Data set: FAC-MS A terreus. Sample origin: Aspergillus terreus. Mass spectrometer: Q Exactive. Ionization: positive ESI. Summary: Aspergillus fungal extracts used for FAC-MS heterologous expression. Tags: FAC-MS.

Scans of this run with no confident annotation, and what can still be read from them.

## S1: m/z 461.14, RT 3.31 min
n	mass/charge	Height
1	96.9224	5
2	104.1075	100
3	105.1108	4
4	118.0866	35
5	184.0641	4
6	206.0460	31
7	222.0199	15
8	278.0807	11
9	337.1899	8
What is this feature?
Fragments with one fitting formula: 118.0866 C5H12NO2+, 104.1075 C5H14NO+. Commonly read as 104.1075 (choline), though other structures fit.

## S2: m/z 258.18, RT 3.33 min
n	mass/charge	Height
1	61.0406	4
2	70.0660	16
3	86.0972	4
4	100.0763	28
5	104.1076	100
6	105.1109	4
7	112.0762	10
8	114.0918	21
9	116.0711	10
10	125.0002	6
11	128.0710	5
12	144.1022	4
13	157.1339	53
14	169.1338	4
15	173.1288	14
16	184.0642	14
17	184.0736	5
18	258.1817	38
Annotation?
Fragments with one fitting formula: 173.1288 C8H17N2O2+, 157.1339 C8H17N2O+, 116.0711 C5H10NO2+, 114.0918 C6H12NO+, 112.0762 C6H10NO+, 104.1076 C5H14NO+, 100.0763 C5H10NO+. Commonly read as 104.1076 (choline), though other structures fit.

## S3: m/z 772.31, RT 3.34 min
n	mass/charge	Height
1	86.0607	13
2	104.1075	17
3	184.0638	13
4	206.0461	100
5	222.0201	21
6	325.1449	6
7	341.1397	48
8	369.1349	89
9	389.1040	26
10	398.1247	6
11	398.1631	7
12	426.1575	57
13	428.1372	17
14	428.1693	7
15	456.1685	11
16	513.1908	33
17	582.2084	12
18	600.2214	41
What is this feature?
Fragments with one fitting formula: 104.1075 C5H14NO+, 86.0607 C4H8NO+. Commonly read as 104.1075 (choline), though other structures fit.

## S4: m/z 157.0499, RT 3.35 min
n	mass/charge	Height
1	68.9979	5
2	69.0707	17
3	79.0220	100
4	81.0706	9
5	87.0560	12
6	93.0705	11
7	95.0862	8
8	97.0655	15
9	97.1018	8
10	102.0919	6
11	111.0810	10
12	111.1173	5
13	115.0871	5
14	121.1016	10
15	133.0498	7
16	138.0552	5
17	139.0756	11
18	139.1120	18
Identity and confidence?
Fragments with one fitting formula: 97.0655 C6H9O+.

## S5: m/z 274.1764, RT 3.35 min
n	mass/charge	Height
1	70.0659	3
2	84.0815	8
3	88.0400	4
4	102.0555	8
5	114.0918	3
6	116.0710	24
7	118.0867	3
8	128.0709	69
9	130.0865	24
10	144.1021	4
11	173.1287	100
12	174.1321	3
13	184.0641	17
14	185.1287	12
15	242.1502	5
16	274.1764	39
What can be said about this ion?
Fragments with one fitting formula: 173.1287 C8H17N2O2+, 130.0865 C6H12NO2+, 128.0709 C6H10NO2+, 116.0710 C5H10NO2+, 102.0555 C4H8NO2+.

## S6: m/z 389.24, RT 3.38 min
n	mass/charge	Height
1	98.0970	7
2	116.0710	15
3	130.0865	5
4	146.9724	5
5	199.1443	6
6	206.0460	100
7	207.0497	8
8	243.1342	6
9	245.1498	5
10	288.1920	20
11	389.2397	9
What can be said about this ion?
Fragments with one fitting formula: 116.0710 C5H10NO2+, 98.0970 C6H12N+.

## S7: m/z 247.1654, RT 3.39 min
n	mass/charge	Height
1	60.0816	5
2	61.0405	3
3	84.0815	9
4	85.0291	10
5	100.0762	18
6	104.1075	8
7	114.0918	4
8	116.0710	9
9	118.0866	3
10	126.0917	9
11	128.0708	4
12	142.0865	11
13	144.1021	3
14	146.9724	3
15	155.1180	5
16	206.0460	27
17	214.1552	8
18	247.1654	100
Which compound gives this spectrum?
Fragments with one fitting formula: 155.1180 C8H15N2O+, 144.1021 C7H14NO2+, 142.0865 C7H12NO2+, 128.0708 C6H10NO2+, 126.0917 C7H12NO+, 118.0866 C5H12NO2+, 116.0710 C5H10NO2+, 114.0918 C6H12NO+, 104.1075 C5H14NO+, 100.0762 C5H10NO+. Commonly read as 104.1075 (choline), though other structures fit.

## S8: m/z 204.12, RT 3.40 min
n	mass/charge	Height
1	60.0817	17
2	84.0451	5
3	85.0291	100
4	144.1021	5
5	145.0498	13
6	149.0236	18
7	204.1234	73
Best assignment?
No annotation.

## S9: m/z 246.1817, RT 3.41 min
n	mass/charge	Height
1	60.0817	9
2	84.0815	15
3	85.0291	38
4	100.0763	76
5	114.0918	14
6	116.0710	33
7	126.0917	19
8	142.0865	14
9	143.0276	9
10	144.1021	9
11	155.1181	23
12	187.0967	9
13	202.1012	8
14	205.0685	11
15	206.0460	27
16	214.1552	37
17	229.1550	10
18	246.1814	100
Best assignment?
Fragments with one fitting formula: 155.1181 C8H15N2O+, 144.1021 C7H14NO2+, 142.0865 C7H12NO2+, 126.0917 C7H12NO+, 116.0710 C5H10NO2+, 114.0918 C6H12NO+, 100.0763 C5H10NO+.

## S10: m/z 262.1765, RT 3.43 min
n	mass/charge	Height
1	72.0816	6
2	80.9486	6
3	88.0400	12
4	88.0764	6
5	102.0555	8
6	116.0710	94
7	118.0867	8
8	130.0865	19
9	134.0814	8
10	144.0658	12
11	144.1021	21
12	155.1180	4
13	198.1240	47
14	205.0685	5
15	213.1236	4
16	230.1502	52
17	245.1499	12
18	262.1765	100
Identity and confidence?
Fragments with one fitting formula: 144.1021 C7H14NO2+, 144.0658 C6H10NO3+, 134.0814 C5H12NO3+, 130.0865 C6H12NO2+, 118.0867 C5H12NO2+, 116.0710 C5H10NO2+, 102.0555 C4H8NO2+.

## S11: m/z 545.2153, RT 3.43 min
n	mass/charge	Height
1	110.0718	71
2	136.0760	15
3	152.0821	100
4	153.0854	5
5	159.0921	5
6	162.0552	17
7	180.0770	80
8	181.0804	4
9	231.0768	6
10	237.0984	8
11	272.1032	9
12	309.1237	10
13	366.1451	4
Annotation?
Fragments with one fitting formula: 159.0921 C10H11N2+, 152.0821 C7H10N3O+, 136.0760 C8H10NO+, 110.0718 C5H8N3+. Commonly read as 110.0718 (histidine immonium), though other structures fit.

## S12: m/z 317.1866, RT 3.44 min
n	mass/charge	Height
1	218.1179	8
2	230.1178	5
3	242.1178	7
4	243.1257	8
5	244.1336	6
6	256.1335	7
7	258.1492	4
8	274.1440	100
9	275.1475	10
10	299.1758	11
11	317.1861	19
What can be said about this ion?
Likely metal adduct ion. Estimated probability 0.59.

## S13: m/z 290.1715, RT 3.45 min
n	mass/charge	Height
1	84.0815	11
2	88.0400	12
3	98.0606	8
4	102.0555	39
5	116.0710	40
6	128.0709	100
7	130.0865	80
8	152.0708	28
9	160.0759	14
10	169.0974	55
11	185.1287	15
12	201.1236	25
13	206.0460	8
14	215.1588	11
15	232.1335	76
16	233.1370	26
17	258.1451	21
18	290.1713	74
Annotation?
Fragments with one fitting formula: 169.0974 C8H13N2O2+, 152.0708 C8H10NO2+, 130.0865 C6H12NO2+, 128.0709 C6H10NO2+, 116.0710 C5H10NO2+, 102.0555 C4H8NO2+, 98.0606 C5H8NO+, 88.0400 C3H6NO2+.

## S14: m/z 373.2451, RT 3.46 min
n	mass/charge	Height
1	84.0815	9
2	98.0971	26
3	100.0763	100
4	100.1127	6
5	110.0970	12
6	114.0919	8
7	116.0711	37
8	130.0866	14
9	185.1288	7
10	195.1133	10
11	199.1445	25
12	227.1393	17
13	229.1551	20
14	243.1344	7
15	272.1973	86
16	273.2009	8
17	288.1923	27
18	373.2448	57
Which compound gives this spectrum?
Fragments with one fitting formula: 130.0866 C6H12NO2+, 116.0711 C5H10NO2+, 114.0919 C6H12NO+, 110.0970 C7H12N+, 100.1127 C6H14N+, 100.0763 C5H10NO+, 98.0971 C6H12N+.

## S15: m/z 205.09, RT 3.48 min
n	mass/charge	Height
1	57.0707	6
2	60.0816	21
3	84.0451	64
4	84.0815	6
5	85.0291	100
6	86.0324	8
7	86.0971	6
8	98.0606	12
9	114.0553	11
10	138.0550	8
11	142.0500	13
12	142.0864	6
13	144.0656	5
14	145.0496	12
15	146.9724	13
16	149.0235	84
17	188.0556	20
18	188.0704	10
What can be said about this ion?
Fragments with one fitting formula: 142.0864 C7H12NO2+, 85.0291 C4H5O2+. Commonly read as 85.0291 (the acylcarnitine marker), though other structures fit.

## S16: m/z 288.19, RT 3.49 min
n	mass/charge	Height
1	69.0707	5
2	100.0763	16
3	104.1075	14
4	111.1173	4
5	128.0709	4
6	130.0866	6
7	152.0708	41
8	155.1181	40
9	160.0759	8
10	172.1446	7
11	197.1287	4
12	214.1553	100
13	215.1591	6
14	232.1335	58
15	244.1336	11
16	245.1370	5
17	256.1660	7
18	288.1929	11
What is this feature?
Fragments with one fitting formula: 172.1446 C8H18N3O+, 155.1181 C8H15N2O+, 104.1075 C5H14NO+.

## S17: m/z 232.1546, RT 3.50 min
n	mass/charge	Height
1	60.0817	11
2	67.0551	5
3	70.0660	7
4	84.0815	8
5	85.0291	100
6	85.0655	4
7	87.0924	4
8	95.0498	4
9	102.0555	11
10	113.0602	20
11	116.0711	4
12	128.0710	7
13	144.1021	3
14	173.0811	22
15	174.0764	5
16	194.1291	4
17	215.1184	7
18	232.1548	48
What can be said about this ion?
Fragments with one fitting formula: 174.0764 C7H12NO4+, 173.0811 C8H13O4+, 128.0710 C6H10NO2+, 113.0602 C6H9O2+, 102.0555 C4H8NO2+.

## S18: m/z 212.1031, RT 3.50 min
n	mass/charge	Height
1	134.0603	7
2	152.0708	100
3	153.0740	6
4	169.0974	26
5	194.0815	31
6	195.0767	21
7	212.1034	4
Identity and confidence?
Fragments with one fitting formula: 169.0974 C8H13N2O2+, 152.0708 C8H10NO2+.

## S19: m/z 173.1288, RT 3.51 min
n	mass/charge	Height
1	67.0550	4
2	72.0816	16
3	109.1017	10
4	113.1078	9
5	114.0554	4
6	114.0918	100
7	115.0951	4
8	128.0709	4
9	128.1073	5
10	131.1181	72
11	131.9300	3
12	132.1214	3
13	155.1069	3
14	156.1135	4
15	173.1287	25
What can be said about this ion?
Fragments with one fitting formula: 131.1181 C6H15N2O+, 128.1073 C7H14NO+, 114.0918 C6H12NO+, 113.1078 C6H13N2+, 109.1017 C8H13+.

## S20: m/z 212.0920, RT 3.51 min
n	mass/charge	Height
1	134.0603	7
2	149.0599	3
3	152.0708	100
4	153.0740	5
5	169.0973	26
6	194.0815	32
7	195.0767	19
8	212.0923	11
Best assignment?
Fragments with one fitting formula: 152.0708 C8H10NO2+.

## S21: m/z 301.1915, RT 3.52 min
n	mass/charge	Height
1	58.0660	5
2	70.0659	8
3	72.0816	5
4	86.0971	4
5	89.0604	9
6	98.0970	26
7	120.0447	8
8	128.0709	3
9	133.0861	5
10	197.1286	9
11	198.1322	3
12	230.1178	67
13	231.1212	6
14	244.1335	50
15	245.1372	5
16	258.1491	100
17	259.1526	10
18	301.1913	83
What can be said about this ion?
Fragments with one fitting formula: 98.0970 C6H12N+, 89.0604 C4H9O2+.

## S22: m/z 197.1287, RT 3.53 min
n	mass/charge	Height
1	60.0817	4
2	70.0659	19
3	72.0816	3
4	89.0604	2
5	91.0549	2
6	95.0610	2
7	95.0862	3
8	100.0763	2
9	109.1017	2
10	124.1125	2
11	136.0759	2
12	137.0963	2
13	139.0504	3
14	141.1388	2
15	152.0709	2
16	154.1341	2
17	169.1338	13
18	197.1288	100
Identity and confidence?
Fragments with one fitting formula: 169.1338 C9H17N2O+, 152.0709 C8H10NO2+, 141.1388 C8H17N2+, 139.0504 C6H7N2O2+, 137.0963 C9H13O+, 136.0759 C8H10NO+, 124.1125 C8H14N+, 109.1017 C8H13+, 100.0763 C5H10NO+, 95.0862 C7H11+, 95.0610 C5H7N2+.

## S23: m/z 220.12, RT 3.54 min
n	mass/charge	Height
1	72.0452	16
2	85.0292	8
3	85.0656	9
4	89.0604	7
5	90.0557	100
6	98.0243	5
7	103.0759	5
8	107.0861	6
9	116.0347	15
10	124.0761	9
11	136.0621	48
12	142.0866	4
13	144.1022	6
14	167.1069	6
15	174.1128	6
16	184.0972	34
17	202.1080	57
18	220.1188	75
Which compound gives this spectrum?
Fragments with one fitting formula: 174.1128 C8H16NO3+, 144.1022 C7H14NO2+, 136.0621 C5H6N5+, 116.0347 C4H6NO3+. Commonly read as 136.0621 (protonated adenine), though other structures fit.

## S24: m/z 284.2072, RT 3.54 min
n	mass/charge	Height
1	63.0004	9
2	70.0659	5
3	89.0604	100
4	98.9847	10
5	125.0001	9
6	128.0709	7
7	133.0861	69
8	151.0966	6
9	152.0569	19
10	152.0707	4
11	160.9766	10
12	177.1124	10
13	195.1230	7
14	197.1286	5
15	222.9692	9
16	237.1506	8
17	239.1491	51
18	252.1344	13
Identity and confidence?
Fragments with one fitting formula: 151.0966 C6H15O4+.

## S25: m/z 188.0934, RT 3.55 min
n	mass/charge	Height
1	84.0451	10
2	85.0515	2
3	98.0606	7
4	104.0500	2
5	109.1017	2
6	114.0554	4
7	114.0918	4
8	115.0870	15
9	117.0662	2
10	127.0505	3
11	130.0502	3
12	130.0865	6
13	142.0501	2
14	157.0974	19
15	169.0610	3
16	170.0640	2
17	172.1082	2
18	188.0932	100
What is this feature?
Fragments with one fitting formula: 142.0501 C6H8NO3+, 130.0865 C6H12NO2+, 130.0502 C5H8NO3+, 114.0918 C6H12NO+, 114.0554 C5H8NO2+, 109.1017 C8H13+, 98.0606 C5H8NO+.
